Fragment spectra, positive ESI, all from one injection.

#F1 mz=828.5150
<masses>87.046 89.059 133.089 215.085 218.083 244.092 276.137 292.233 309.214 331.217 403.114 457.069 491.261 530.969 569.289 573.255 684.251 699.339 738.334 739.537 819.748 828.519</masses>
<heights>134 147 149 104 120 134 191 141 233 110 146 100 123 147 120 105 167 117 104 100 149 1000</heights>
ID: Ion formula probably C36H78NO19+. A better scan would help confirm this. RT = 3.3 min.
Annotated peaks: 828.519 C36H78NO19+ (precursor); 276.137 C19H18NO+; 218.083 C12H12NO3+; 215.085 C17H11+; 89.059 C4H9O2+; 87.046 C4H7O2+

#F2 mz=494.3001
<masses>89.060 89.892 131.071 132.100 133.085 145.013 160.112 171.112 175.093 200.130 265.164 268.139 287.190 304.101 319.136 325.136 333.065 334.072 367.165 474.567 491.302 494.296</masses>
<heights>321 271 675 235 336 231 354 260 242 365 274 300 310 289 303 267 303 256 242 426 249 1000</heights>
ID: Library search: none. No confident formula. By mass alone: 89.060 C4H9O2+. Possible markers: 89.060 (polyethylene glycol unit). RT = 3.5 min

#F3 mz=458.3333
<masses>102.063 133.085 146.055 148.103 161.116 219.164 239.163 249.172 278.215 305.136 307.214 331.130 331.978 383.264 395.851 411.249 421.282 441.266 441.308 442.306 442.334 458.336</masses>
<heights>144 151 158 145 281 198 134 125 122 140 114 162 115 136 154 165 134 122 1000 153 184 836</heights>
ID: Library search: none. No confident formula. Losses from the precursor: NH3 to 441.308. RT = 3.6 min

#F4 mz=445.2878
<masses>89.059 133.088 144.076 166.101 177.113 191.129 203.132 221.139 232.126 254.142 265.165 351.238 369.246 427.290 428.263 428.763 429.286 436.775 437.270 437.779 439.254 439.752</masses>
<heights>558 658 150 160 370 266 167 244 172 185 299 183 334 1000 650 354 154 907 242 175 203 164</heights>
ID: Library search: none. No confident formula. Losses from the precursor: NH3 to 428.263. By mass alone: 89.059 C4H9O2+. Possible markers: 89.059 (polyethylene glycol unit). RT = 3.3 min

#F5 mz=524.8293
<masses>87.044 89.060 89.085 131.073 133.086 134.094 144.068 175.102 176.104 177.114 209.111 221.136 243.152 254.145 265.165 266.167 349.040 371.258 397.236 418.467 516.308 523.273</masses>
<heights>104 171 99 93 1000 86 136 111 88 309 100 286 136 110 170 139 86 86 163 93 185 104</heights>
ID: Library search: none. No confident formula. By mass alone: 89.060 C4H9O2+, 87.044 C4H7O2+. Possible markers: 89.060 (polyethylene glycol unit). RT = 3.5 min

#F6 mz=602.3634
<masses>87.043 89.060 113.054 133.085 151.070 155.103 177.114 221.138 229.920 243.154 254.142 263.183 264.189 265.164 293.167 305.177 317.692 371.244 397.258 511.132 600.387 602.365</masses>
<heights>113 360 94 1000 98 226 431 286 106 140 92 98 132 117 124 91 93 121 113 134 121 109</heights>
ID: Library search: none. No confident formula. By mass alone: 89.060 C4H9O2+, 87.043 C4H7O2+. Possible markers: 89.060 (polyethylene glycol unit). RT = 3.6 min

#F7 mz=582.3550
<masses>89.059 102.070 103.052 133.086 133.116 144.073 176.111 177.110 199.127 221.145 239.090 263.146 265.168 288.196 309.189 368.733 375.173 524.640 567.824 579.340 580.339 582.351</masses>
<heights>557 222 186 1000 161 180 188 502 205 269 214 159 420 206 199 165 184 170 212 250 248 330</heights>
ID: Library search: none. No confident formula. By mass alone: 89.059 C4H9O2+. Possible markers: 89.059 (polyethylene glycol unit). RT = 3.6 min

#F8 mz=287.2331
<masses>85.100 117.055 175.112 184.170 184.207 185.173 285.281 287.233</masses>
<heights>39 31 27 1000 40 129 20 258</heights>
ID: [M+H]+ of C15H30N2O3, probably carboxymethyl-dimethyl-[3-(octanoylamino)propyl]azanium, CCCCCCCC(=O)NCCC[N+](C)(C)CC(=O)[O-]. RT = 3.3 min.
Ranked candidates for C15H30N2O3 [M+H]+: carboxymethyl-dimethyl-[3-(octanoylamino)propyl]azanium, CCCCCCCC(=O)NCCC[N+](C)(C)CC(=O)[O-], p=80%; other, p=20%
Annotated peaks: 287.233 C15H31N2O3+ (precursor); 184.207 C12H26N+; 184.170 C11H22NO+ (piece *CCCNC(=O)CCCCCCC)

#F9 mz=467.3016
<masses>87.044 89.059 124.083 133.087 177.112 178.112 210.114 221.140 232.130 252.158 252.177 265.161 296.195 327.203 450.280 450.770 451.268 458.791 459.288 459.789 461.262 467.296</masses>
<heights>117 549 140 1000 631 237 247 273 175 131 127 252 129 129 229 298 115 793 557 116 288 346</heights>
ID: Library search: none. No confident formula. By mass alone: 89.059 C4H9O2+, 87.044 C4H7O2+. Possible markers: 89.059 (polyethylene glycol unit). RT = 3.4 min

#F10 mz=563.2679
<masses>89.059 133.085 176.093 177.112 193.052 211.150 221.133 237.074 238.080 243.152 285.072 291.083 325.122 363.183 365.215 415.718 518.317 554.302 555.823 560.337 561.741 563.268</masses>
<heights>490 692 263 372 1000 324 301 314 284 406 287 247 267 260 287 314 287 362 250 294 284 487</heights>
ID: Ion formula probably C26H43O13+. Another ion of the same compound would help confirm this. RT = 3.6 min

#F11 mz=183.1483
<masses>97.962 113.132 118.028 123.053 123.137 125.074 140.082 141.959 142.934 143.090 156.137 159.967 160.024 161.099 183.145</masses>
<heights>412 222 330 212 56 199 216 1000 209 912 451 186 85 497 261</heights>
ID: Composition C10H19N2O+; not identified further. A better scan would help confirm this. Some main peaks are unassigned, so the spectrum may be mixed. RT = 3.4 min

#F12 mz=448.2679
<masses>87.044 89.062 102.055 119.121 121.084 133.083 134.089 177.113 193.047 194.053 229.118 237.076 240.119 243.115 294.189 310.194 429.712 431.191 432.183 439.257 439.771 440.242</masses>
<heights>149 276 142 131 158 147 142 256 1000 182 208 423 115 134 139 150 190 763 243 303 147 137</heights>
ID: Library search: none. No confident formula. By mass alone: 121.084 C5H13O3+, 102.055 C4H8NO2+, 87.044 C4H7O2+. RT = 3.3 min

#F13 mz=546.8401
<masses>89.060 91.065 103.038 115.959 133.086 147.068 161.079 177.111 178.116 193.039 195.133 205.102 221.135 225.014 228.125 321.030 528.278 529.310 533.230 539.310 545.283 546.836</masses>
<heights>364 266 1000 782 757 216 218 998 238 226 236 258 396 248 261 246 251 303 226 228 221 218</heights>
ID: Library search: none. No confident formula. By mass alone: 103.038 C4H7O3+, 89.060 C4H9O2+. Possible markers: 89.060 (polyethylene glycol unit). RT = 3.5 min

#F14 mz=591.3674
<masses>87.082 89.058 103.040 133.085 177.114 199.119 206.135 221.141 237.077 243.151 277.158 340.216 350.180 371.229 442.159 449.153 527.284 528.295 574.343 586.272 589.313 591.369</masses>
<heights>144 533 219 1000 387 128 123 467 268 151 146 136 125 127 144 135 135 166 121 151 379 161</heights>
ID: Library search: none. No confident formula. Losses from the precursor: NH3 to 574.343. By mass alone: 89.058 C4H9O2+, 87.082 C5H11O+. Possible markers: 89.058 (polyethylene glycol unit). RT = 3.6 min

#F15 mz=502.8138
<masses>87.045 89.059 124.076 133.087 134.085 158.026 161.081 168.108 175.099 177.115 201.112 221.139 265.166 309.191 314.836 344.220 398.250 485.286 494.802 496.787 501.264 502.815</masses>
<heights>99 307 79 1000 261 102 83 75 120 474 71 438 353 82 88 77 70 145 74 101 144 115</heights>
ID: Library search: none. No confident formula. By mass alone: 89.059 C4H9O2+, 87.045 C4H7O2+. Possible markers: 89.059 (polyethylene glycol unit). RT = 3.4 min

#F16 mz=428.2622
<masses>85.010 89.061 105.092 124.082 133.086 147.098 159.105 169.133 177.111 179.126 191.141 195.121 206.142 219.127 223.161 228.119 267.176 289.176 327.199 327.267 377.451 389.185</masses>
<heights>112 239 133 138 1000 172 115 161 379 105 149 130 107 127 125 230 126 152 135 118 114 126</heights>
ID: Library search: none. No confident formula. By mass alone: 105.092 C5H13O2+, 89.061 C4H9O2+. Possible markers: 89.061 (polyethylene glycol unit). RT = 3.3 min

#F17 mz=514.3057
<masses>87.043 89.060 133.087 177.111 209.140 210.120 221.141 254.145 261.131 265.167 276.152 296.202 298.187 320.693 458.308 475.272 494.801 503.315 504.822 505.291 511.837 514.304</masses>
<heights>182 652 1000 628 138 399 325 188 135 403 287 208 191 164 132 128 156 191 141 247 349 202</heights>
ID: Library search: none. No confident formula. By mass alone: 89.060 C4H9O2+, 87.043 C4H7O2+. Possible markers: 89.060 (polyethylene glycol unit). RT = 3.4 min

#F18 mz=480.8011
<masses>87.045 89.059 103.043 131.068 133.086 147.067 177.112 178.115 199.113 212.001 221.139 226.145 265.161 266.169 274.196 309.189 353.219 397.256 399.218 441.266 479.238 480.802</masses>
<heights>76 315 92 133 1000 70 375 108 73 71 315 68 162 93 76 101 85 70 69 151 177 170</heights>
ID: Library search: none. No confident formula. By mass alone: 89.059 C4H9O2+, 87.045 C4H7O2+. Possible markers: 89.059 (polyethylene glycol unit). RT = 3.4 min

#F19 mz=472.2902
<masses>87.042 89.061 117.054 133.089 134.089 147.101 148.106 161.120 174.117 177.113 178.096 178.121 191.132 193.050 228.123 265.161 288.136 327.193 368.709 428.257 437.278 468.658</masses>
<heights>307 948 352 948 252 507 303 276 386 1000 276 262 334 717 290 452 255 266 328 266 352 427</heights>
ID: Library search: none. No confident formula. By mass alone: 89.061 C4H9O2+, 87.042 C4H7O2+. Possible markers: 89.061 (polyethylene glycol unit). RT = 3.4 min

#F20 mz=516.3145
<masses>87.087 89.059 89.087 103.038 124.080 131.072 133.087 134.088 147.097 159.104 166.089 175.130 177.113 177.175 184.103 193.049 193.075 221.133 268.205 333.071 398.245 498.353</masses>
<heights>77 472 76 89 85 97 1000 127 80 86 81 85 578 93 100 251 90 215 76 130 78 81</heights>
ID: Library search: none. No confident formula. By mass alone: 103.038 C4H7O3+, 89.059 C4H9O2+. Possible markers: 89.059 (polyethylene glycol unit). RT = 3.5 min

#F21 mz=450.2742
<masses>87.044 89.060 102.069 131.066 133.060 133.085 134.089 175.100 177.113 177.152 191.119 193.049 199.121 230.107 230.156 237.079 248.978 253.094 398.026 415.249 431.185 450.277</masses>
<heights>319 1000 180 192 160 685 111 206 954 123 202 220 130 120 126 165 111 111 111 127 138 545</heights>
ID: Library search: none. No confident formula. By mass alone: 89.060 C4H9O2+, 87.044 C4H7O2+. Possible markers: 89.060 (polyethylene glycol unit). RT = 3.4 min

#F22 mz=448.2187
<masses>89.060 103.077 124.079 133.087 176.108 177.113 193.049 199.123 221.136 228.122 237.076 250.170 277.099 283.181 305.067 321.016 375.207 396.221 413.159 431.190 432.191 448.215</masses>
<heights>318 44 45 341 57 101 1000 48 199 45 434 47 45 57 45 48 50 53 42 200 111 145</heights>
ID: Ion formula probably C20H34NO10+. RT = 3.3 min.
Annotated peaks: 448.215 C20H34NO10+ (precursor); 432.191 C19H30NO10+; 431.190 C20H31O10+; 237.076 C12H13O5+; 228.122 C11H18NO4+; 221.136 C10H21O5+; 193.049 C10H9O4+; 177.113 C8H17O4+; 176.108 C11H14NO+; 133.087 C6H13O3+; 103.077 C5H11O2+; 89.060 C4H9O2+

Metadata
Organism: Homo sapiens
Instrument: maXis
Preparation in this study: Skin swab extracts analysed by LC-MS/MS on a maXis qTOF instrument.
Material: skin swab extract
Dataset: skin swabs
Tags: skin swabs, lesions
Accession: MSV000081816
